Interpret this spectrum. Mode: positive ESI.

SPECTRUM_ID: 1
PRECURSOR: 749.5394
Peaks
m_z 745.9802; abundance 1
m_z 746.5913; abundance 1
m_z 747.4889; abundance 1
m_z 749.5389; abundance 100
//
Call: Tentative composition C38H78NaO12+. Another ion of the same compound would help confirm this. It comes off at 7.6 min.
